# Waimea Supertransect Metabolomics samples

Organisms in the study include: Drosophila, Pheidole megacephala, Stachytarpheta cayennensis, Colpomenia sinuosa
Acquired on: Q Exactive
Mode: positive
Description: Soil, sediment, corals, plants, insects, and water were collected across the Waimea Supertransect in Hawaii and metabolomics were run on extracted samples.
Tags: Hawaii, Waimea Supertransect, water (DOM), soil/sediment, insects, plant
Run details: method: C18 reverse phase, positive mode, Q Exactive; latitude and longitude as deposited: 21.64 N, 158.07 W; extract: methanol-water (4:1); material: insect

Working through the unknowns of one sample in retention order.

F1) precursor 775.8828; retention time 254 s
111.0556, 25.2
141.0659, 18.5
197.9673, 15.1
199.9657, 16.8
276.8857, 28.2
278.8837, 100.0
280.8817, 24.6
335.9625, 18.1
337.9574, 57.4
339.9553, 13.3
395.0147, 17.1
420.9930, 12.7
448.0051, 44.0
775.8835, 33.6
Unassigned.

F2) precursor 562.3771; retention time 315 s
86.0971, 3.6
104.1074, 100.0 <C5H14NO+>
132.1021, 18.7 <C6H14NO2+>
501.2626, 3.3
562.3742, 62.8 <precursor>
[M+H]+ of C32H51NO7; a weak lead is LDGCC 22:6, CCC=CCC=CCC=CCC=CCC=CCC=CCCC(=O)OCC(O)COC(OCC[N+](C)(C)C)C(=O)[O-] or something close to it. (p = 0.66).
Ranked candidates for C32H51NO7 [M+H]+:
- LDGCC 22:6, CCC=CCC=CCC=CCC=CCC=CCC=CCCC(=O)OCC(O)COC(OCC[N+](C)(C)C)C(=O)[O-]: 0.66
- CCC=CCC=CCC=CCC=CCC=CCC=CCCC(=O)OC(CO)COC(OCC[N+](C)(C)C)C(=O)[O-] (in silico): 0.03
- other: 0.31

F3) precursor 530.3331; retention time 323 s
81.0705, 34.5 <C6H9+>
91.0548, 32.1 <C7H7+>
95.0861, 35.3 <C7H11+>
105.0703, 49.1 <C8H9+>
119.0857, 54.6 <C9H11+>
121.1015, 37.6 <C9H13+>
133.1013, 49.2 <C10H13+>
147.1169, 56.8 <C11H15+>
159.1170, 41.4 <C12H15+>
161.1326, 89.0 <C12H17+>
171.1168, 41.1 <C13H15+>
175.1481, 68.0 <C13H19+>
241.1950, 90.1 <C18H25+>
259.2055, 100.0
Likely formula C27H44O9 ([M+NH4]+, ion C27H48NO9+). (p = 0.97)

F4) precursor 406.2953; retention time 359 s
81.0704, 13.0 <C6H9+>
91.0546, 10.2 <C7H7+>
93.0703, 8.8 <C7H9+>
95.0862, 7.8 <C7H11+>
107.0860, 9.1 <C8H11+>
156.0655, 11.5 <C7H10NO3+>
168.0658, 10.8 <C8H10NO3+>
208.0975, 9.9 <C11H14NO3+>
220.0975, 10.9 <C12H14NO3+>
221.1052, 10.7 <C12H15NO3+•>
262.2531, 15.4 <C18H32N+>
376.2849, 42.2 <C23H38NO3+ (loss of CH2O)>
388.2843, 100.0
406.2952, 39.3 <precursor>
Composition C24H40NO4+; not identified further. (p = 0.94)
